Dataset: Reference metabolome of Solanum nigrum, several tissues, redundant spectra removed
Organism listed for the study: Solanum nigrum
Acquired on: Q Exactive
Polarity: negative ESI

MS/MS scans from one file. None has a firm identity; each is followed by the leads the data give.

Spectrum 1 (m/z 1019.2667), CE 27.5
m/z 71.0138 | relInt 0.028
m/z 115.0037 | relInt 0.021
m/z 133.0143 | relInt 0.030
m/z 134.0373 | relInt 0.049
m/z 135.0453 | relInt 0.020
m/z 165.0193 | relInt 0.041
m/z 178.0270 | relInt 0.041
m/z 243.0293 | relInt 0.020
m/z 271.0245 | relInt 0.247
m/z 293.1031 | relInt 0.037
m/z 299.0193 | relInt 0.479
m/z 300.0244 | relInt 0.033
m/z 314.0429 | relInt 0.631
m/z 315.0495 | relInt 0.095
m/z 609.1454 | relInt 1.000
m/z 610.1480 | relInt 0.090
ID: Tentative composition C46H51O26-.

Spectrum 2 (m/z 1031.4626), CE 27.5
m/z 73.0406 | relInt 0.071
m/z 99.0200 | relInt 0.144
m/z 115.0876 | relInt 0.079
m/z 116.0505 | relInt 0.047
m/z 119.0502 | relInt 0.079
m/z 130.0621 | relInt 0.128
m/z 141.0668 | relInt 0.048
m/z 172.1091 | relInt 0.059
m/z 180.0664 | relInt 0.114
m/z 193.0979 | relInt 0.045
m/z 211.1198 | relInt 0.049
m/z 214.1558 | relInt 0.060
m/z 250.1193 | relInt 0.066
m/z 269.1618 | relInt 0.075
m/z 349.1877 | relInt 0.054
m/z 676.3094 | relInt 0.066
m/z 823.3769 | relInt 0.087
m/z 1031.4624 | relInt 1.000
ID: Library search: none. No formula scored well. Low-mass fragments fit 172.1091 C7H14N3O2-, 141.0668 C6H9N2O2-, 119.0502 C8H7O-, 116.0505 C8H6N-, 115.0876 C5H11N2O-, 99.0200 C3H3N2O2-, 73.0406 C2H5N2O-.

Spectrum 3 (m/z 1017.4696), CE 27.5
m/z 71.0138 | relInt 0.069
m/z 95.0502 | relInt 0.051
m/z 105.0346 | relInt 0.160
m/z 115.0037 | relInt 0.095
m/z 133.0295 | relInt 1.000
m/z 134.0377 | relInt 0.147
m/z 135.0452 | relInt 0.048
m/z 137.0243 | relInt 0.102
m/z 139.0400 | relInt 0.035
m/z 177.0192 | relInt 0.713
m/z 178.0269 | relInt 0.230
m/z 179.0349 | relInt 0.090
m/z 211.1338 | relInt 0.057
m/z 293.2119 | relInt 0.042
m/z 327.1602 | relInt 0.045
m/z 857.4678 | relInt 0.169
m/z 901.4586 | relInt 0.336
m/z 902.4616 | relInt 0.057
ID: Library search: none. No formula scored well. Low-mass fragments fit 115.0037 C4H3O4-, 95.0502 C6H7O-, 71.0138 C3H3O2-.

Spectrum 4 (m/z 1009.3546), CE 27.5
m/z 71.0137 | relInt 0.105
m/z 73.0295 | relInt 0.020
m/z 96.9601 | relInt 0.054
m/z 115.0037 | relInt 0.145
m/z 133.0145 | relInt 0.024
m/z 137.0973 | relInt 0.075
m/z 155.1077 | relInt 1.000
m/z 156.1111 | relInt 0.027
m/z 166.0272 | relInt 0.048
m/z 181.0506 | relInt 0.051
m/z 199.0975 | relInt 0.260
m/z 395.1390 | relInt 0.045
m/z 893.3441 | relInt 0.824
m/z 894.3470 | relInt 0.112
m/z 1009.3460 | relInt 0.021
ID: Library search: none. No formula scored well. Low-mass fragments fit 155.1077 C9H15O2-, 137.0973 C9H13O-, 115.0037 C4H3O4-, 71.0137 C3H3O2-.

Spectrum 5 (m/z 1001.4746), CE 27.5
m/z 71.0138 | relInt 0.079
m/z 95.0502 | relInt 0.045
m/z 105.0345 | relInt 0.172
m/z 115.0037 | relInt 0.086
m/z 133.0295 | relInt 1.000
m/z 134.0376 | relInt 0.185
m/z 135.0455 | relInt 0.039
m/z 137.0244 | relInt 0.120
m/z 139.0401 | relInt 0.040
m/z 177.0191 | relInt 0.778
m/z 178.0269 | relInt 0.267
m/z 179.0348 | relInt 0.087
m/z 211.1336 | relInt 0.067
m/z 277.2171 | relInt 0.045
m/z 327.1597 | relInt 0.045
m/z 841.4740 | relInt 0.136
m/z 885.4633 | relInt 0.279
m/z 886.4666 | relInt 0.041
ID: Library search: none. No formula scored well. Low-mass fragments fit 137.0244 C7H5O3-, 115.0037 C4H3O4-, 105.0345 C7H5O-, 71.0138 C3H3O2-.
